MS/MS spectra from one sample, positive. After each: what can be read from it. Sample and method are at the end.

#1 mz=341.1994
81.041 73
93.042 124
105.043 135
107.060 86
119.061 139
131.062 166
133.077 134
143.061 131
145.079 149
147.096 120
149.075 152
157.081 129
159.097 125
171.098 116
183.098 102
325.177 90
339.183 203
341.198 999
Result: By mass alone: 119.061 C7H7N2+, 107.060 C6H7N2+. Elutes at 5.4 min.

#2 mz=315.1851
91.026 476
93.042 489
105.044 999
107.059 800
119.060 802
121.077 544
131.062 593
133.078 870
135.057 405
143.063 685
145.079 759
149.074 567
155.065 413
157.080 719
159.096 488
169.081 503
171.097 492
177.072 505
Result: By mass alone: 119.060 C7H7N2+. Elutes at 5.4 min.

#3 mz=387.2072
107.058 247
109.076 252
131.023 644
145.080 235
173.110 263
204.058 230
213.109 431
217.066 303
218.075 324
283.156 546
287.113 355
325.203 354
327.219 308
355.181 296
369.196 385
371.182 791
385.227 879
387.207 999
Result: Losses from the precursor: H2O to 369.196, CH4O to 355.181. By mass alone: 109.076 C6H9N2+. Elutes at 5.4 min.

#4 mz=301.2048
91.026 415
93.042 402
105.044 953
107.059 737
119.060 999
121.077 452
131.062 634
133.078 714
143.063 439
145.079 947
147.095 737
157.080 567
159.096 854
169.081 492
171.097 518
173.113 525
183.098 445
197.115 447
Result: No confident match or formula. Elutes at 5.4 min.

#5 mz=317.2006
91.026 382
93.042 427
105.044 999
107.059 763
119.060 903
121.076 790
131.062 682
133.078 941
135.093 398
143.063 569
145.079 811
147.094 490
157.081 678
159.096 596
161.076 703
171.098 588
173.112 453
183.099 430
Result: By mass alone: 119.060 C7H7N2+. Elutes at 5.4 min.

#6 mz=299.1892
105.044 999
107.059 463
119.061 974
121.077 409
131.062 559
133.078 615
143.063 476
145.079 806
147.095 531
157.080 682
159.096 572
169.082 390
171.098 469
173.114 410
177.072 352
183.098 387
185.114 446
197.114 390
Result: Unknown. Elutes at 5.4 min.

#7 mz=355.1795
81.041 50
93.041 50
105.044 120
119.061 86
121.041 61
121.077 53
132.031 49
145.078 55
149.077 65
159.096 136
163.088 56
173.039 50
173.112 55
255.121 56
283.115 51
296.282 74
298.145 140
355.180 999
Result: By mass alone: 105.044 C6H5N2+. Elutes at 5.5 min.

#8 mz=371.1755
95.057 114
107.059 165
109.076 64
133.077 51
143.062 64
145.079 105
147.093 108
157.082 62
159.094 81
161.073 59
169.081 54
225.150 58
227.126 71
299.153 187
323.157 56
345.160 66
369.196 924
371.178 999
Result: By mass alone: 109.076 C6H9N2+. Elutes at 5.5 min.

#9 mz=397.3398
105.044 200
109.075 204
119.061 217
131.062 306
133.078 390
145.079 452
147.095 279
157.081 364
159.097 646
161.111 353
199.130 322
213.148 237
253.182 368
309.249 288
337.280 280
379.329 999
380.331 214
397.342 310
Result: Losses from the precursor: H2O to 379.329. By mass alone: 119.061 C7H7N2+. Elutes at 5.5 min.

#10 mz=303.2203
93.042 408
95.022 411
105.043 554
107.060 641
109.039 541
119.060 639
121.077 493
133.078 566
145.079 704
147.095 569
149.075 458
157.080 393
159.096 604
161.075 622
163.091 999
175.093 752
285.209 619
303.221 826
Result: Losses from the precursor: H2O to 285.209. Elutes at 5.5 min.

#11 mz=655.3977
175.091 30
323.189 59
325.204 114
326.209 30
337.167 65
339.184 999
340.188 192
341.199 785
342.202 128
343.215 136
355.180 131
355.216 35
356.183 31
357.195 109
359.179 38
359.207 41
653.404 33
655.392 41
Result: Tentative composition C40H56NaO6+. Elutes at 5.5 min.

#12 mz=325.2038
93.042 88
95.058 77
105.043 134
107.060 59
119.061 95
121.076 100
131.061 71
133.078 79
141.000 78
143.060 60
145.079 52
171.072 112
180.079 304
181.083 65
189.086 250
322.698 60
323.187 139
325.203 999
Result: By mass alone: 143.060 C9H7N2+, 119.061 C7H7N2+. Elutes at 5.6 min.

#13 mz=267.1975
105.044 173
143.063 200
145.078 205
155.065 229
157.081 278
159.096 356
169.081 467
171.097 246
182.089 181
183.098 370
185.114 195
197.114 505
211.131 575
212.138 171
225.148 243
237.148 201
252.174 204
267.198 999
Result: No annotation. Elutes at 5.6 min.

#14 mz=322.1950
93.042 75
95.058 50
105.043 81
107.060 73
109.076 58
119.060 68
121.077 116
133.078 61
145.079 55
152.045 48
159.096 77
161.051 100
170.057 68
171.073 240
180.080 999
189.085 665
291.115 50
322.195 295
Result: By mass alone: 119.060 C7H7N2+, 109.076 C6H9N2+, 107.060 C6H7N2+. Elutes at 5.7 min.

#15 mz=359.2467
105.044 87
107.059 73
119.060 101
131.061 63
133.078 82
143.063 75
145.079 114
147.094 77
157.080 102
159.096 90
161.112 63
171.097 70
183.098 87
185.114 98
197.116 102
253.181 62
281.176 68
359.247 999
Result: By mass alone: 119.060 C7H7N2+, 105.044 C6H5N2+. Elutes at 5.7 min.

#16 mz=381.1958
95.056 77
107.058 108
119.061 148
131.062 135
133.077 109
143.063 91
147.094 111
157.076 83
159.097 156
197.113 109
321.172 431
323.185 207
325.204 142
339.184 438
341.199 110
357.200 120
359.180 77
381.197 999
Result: Losses from the precursor: C2H2O to 339.184. By mass alone: 119.061 C7H7N2+. Elutes at 5.7 min.

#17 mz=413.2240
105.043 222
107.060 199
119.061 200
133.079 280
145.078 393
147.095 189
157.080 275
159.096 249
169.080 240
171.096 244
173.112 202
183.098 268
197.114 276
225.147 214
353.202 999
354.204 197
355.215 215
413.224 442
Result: Losses from the precursor: C2H4O2 to 353.202. By mass alone: 119.061 C7H7N2+. Elutes at 5.8 min.

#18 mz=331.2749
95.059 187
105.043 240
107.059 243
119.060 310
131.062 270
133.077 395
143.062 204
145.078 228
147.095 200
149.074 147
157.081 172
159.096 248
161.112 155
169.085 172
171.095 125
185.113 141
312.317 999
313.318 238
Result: By mass alone: 119.060 C7H7N2+. Elutes at 5.8 min.

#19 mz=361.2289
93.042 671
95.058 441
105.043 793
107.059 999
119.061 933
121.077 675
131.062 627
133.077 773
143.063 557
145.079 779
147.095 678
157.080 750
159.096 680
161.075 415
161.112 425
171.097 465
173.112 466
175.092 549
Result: By mass alone: 119.061 C7H7N2+. Elutes at 5.8 min.

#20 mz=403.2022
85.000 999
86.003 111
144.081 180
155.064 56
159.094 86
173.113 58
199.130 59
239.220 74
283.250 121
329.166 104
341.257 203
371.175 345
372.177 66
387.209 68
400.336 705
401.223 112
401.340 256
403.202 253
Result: Losses from the precursor: CH4O to 371.175. By mass alone: 144.081 C10H10N+. Elutes at 5.8 min.

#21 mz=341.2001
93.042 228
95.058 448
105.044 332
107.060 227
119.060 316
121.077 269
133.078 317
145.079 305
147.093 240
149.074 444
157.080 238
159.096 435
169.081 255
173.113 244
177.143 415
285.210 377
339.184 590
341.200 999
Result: By mass alone: 119.060 C7H7N2+, 107.060 C6H7N2+, 105.044 C6H5N2+. Elutes at 5.9 min.

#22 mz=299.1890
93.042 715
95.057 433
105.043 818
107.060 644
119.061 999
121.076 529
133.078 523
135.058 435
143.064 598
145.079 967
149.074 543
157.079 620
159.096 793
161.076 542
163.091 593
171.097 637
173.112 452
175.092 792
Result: Unknown. Elutes at 6.0 min.

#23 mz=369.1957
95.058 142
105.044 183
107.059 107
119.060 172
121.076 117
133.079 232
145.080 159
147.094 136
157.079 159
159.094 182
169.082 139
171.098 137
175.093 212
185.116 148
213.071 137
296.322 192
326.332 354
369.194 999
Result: By mass alone: 119.060 C7H7N2+. Elutes at 6.0 min.

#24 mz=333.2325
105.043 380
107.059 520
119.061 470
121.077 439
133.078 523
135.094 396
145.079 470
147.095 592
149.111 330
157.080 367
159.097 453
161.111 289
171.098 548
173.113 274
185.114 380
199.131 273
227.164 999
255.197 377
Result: By mass alone: 119.061 C7H7N2+. Elutes at 6.1 min.

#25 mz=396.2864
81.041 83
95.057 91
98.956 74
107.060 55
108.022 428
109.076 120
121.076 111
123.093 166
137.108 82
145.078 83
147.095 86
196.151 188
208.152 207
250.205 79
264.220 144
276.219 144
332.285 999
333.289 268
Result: By mass alone: 109.076 C6H9N2+, 107.060 C6H7N2+. Elutes at 6.1 min.

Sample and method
Source: Sarcophyton glaucum
MS platform: maXis
Preparation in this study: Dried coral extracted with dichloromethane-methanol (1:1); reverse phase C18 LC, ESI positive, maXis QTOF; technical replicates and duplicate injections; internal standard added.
Setting: Short Drop-Off, outer slope
Latitude and longitude as deposited: 7.26 N, 134.52 E
Strain: S. glaucum clade D
Material: soft coral crude extract
Method: C18 reverse phase, ESI positive, maXis
Extract: dichloromethane-methanol (1:1)
Data set: Sarcophyton coral samples from Palau
Tags: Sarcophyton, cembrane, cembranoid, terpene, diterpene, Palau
